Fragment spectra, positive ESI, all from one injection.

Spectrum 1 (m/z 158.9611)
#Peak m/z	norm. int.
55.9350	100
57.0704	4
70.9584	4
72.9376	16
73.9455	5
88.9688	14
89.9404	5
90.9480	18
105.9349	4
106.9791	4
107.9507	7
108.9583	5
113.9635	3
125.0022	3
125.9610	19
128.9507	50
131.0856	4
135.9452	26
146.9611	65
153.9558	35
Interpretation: Reads as inorganic or metal-containing ion. Eluted at 9.1 min.

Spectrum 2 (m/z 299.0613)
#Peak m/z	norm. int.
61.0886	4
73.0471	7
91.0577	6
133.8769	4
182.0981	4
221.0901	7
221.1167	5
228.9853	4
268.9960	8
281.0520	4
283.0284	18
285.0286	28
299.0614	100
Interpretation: Reads as metal adduct ion. Eluted at 9.1 min.

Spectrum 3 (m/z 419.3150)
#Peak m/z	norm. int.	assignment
57.0705	49	C4H9+
68.0877	4
69.0710	4
71.0860	100	C5H11+
85.1016	43	C6H13+
149.0232	90	C8H5O3+
303.3150	6
388.4259	5
Interpretation: C26H43O4+; most likely C26H42O4 as [M+H]+. No structure assigned. Likely class: Benzene and substituted derivatives. Eluted at 9.1 min.
Candidates for C26H42O4 [M+H]+, with the chance of each: 0.30 Diisononyl phthalate, CC(C)CCCCCCOC(=O)c1ccccc1C(=O)OCCCCCCC(C)C | 0.05 Bis(3,5,5-trimethylhexyl) phthalate, CC(CCOC(=O)c1ccccc1C(=O)OCCC(C)CC(C)(C)C)CC(C)(C)C | 0.03 bis(2,4-dimethylheptyl) benzene-1,2-dicarboxylate, CCCC(C)CC(C)COC(=O)c1ccccc1C(=O)OCC(C)CC(C)CCC | 0.62 none of these

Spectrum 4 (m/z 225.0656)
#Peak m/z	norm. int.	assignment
179.0601	17	C12H7N2+ (loss of CH2O2)
197.0708	2	C12H9N2O+ (loss of CO)
207.0550	41	C13H7N2O+ (loss of H2O)
225.0654	100	precursor
Interpretation: [M+H]+ of C13H8N2O2, probably phenazine-1-carboxylic acid, O=C(O)c1cccc2nc3ccccc3nc12. Likely class: Diazanaphthalenes. Eluted at 9.2 min.
Candidates for C13H8N2O2 [M+H]+, with the chance of each: 0.90 phenazine-1-carboxylic acid, O=C(O)c1cccc2nc3ccccc3nc12 | 0.10 none of these

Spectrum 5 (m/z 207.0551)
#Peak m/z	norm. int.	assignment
179.0602	100	C12H7N2+ (loss of CO)
197.0709	20
207.0549	17	precursor
Interpretation: C13H7N2O+; most likely C13H6N2O as [M+H]+. No structure assigned. Eluted at 9.2 min.
Candidates, with the chance of each: 0.12 phenazine-1-carboxylic acid, O=C(O)c1cccc2nc3ccccc3nc12 as [M+H-H2O]+ | 0.05 3-(diisocyanomethylidene)-2-methylideneinden-1-one, [C-]#[N+]C([N+]#[C-])=C1C(=C)C(=O)c2ccccc21 as [M+H]+ | 0.83 none of these

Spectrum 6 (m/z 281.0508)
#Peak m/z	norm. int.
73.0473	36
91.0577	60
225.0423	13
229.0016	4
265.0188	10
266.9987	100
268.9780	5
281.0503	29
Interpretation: Reads as siloxane background ion. Eluted at 9.4 min.

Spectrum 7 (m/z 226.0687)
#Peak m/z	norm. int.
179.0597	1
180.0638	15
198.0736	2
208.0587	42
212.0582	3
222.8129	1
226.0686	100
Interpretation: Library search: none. Formula candidates: C8H13NNaO5+ 0.30. Neutral losses: H2O to 208.0587, CH2O2 to 180.0638. Eluted at 9.4 min.

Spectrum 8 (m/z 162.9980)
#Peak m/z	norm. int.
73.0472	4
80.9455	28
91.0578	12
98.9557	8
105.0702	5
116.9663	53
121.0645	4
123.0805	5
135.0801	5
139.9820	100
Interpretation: Reads as inorganic or metal-containing ion. Eluted at 9.5 min.

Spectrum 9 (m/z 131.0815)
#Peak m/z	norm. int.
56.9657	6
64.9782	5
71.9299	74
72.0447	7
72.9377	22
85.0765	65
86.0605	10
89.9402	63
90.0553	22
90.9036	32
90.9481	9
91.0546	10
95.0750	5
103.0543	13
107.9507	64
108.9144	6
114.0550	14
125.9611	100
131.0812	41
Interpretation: C5H11N2O2+; most likely C5H10N2O2 as [M+H]+. No structure assigned. Much of the strong signal is not assigned to this ion. Eluted at 9.7 min.

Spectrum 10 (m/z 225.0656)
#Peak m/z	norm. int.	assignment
179.0601	17	C12H7N2+ (loss of CH2O2)
197.0704	2	C12H9N2O+ (loss of CO)
207.0550	42	C13H7N2O+ (loss of H2O)
225.0653	100	precursor
Interpretation: [M+H]+ of C13H8N2O2, probably phenazine-1-carboxylic acid, O=C(O)c1cccc2nc3ccccc3nc12. Eluted at 9.7 min.
Candidates for C13H8N2O2 [M+H]+, with the chance of each: 0.90 phenazine-1-carboxylic acid, O=C(O)c1cccc2nc3ccccc3nc12 | 0.10 none of these

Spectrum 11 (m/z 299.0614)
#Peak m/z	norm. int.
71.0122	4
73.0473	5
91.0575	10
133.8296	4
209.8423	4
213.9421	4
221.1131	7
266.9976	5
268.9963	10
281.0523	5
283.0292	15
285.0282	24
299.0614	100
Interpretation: Reads as metal adduct ion. Eluted at 9.7 min.

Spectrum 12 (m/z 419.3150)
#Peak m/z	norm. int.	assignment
57.0705	45	C4H9+
62.0380	6
71.0861	100	C5H11+
85.1015	49	C6H13+
149.0233	96	C8H5O3+
290.7075	5
319.3003	6	C22H39O+
372.8983	6
Interpretation: C26H43O4+; most likely C26H42O4 as [M+H]+. No structure assigned. Eluted at 9.7 min.
Candidates for C26H42O4 [M+H]+, with the chance of each: 0.30 Diisononyl phthalate, CC(C)CCCCCCOC(=O)c1ccccc1C(=O)OCCCCCCC(C)C | 0.05 Bis(3,5,5-trimethylhexyl) phthalate, CC(CCOC(=O)c1ccccc1C(=O)OCCC(C)CC(C)(C)C)CC(C)(C)C | 0.03 bis(2,4-dimethylheptyl) benzene-1,2-dicarboxylate, CCCC(C)CC(C)COC(=O)c1ccccc1C(=O)OCC(C)CC(C)CCC | 0.62 none of these

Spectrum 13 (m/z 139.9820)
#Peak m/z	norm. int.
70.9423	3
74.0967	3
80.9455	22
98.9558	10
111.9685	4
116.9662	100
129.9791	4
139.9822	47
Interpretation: Reads as inorganic or metal-containing ion. Eluted at 9.8 min.

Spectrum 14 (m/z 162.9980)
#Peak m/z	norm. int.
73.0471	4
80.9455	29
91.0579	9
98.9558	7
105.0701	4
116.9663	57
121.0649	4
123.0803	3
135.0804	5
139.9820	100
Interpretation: Reads as inorganic or metal-containing ion. Eluted at 9.8 min.

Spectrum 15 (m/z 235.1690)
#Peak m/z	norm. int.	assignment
57.0676	6
57.0705	39	C4H9+
107.1072	5
179.1063	25	C11H15O2+ (loss of C4H8)
196.2372	6
198.8564	5
224.9882	6
235.1691	100	precursor
Interpretation: C15H23O2+; most likely C15H22O2 as [M+H]+. No structure assigned. Eluted at 9.8 min.
Candidates for C15H22O2 [M+H]+, with the chance of each: 0.18 3,5-Ditert-butyl-4-hydroxybenzaldehyde, CC(C)(C)c1cc(C=O)cc(C(C)(C)C)c1O | 0.82 none of these

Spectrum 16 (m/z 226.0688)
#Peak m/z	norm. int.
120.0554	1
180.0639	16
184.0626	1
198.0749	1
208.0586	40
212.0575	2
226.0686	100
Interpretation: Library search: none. Formula: undetermined. Neutral losses: H2O to 208.0586, CH2O2 to 180.0639. Eluted at 9.9 min.

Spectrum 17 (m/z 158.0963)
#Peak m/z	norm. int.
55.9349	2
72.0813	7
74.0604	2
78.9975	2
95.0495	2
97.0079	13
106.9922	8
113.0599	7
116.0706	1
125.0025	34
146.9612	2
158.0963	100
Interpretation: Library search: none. Formula: undetermined. Eluted at 9.9 min.

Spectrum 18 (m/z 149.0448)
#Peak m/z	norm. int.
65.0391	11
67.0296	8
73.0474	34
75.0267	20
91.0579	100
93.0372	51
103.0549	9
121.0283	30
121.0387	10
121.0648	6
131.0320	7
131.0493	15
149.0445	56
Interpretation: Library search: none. Formula: undetermined. Fragments with one fitting formula: 67.0296 C3H3N2+. Eluted at 10.0 min.

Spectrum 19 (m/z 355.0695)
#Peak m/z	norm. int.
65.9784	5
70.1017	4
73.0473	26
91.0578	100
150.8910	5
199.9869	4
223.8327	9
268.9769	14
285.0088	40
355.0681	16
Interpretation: Reads as siloxane background ion. Eluted at 10.0 min.

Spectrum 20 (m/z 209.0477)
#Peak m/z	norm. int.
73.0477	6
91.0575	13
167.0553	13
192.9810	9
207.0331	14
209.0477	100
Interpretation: Reads as siloxane background ion. Eluted at 10.0 min.

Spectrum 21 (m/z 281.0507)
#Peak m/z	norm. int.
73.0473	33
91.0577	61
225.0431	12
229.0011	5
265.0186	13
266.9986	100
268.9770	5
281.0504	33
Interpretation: Reads as siloxane background ion. Eluted at 10.0 min.

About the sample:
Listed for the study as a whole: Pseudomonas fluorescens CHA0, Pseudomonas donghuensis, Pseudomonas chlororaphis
Mass spectrometer: Q Exactive HF
Preparation in this study: Dichloromethane extraction of bacterial cultures; Q Exactive HF LC-MS/MS.
Study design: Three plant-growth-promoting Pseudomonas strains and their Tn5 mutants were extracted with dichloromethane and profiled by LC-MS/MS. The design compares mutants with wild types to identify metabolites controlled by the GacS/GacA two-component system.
Run details: extract: dichloromethane
Data set: Soil Pseudomonas - GAC signal identification
MassIVE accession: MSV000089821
